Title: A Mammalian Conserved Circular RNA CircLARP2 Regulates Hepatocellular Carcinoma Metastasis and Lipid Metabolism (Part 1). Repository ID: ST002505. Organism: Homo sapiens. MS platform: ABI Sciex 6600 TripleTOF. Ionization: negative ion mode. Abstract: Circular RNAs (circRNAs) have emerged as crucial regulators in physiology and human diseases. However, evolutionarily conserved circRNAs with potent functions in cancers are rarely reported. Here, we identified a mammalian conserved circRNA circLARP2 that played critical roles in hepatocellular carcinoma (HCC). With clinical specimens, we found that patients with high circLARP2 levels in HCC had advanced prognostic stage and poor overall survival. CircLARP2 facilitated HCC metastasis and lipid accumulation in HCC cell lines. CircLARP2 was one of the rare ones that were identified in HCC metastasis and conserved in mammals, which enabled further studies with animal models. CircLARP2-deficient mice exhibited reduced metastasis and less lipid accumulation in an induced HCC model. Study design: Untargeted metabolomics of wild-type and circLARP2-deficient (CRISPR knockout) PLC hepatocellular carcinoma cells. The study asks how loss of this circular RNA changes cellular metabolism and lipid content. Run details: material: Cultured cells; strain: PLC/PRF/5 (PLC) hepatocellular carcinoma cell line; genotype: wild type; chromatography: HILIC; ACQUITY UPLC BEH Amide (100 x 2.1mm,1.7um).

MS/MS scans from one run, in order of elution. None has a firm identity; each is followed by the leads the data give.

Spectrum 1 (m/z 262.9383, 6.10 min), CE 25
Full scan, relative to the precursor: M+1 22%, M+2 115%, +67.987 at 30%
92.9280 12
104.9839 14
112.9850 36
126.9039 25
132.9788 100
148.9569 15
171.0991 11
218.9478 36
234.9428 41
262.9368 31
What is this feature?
Reads as inorganic or metal-containing ion.

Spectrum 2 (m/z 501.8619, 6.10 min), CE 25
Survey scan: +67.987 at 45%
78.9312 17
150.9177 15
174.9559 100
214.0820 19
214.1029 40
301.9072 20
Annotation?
Reads as inorganic or metal-containing ion.

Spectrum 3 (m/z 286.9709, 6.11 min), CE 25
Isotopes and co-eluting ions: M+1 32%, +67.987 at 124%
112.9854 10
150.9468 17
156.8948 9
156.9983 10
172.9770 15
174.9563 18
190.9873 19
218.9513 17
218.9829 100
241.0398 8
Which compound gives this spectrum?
Reads as inorganic or metal-containing ion.

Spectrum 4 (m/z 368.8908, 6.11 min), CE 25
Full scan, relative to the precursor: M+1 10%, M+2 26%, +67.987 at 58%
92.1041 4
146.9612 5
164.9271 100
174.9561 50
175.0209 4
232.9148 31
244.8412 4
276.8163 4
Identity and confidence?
Reads as inorganic or metal-containing ion.

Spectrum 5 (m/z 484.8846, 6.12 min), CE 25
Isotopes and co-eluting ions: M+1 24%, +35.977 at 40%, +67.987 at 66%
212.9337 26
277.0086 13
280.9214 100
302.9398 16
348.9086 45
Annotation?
Reads as inorganic or metal-containing ion.

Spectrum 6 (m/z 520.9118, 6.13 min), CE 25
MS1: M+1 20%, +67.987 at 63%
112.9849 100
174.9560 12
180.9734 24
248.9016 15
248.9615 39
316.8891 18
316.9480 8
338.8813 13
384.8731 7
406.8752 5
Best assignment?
Reads as inorganic or metal-containing ion.

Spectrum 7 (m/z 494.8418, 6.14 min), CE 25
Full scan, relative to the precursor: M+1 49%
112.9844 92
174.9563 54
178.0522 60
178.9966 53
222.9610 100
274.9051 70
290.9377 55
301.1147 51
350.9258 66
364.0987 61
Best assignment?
Reads as inorganic or metal-containing ion.

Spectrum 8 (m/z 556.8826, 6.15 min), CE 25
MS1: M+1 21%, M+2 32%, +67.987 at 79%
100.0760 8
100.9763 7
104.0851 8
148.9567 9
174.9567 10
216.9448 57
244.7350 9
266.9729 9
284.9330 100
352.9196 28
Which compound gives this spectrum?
Reads as inorganic or metal-containing ion.
